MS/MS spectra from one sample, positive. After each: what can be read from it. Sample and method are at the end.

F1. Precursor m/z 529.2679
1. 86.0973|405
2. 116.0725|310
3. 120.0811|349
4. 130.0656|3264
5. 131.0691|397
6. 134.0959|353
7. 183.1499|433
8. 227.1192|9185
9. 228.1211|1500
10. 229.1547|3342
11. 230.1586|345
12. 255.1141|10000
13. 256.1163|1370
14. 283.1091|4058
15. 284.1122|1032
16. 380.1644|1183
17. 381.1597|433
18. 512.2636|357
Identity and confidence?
Best ion formula, uncertain: C27H37N4O7+. Another ion of the same compound would help confirm this. (p = 0.89). Elutes at 182 s.
Peak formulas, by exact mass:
- 86.0973 = C5H12N+
- 130.0656 = C9H8N+
- 183.1499 = C10H19N2O+
- 227.1192 = C14H15N2O+
- 229.1547 = C11H21N2O3+
- 255.1141 = C15H15N2O2+
- 283.1091 = C16H15N2O3+

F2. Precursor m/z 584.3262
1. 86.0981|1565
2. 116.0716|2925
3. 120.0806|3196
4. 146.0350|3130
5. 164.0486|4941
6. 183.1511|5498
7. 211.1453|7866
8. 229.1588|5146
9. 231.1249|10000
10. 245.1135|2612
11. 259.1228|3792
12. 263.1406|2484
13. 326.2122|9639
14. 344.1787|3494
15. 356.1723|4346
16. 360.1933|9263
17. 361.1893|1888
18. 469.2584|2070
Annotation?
Fragments with one fitting formula: 116.0716 C5H10NO2+. Formula: undetermined. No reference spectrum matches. Elutes at 184 s.

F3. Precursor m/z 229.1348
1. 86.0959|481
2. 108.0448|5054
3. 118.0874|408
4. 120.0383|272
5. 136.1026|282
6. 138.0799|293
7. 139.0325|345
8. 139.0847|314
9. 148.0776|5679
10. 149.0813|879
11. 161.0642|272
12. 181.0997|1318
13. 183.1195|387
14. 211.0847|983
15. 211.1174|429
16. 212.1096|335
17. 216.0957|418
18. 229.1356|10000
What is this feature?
The ion is C14H17N2O+. This scan alone may not settle the call. Elutes at 184 s.

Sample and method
Sample origin: Escherichia coli
Mass spectrometer: maXis 4G
Preparation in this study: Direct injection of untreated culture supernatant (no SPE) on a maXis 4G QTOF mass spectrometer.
Run details: method: direct injection, maXis 4G; material: culture supernatant; extract: untreated, no SPE; setting: American Gut bloom isolates
Title: AMG Bloom Attack untreated supernatant
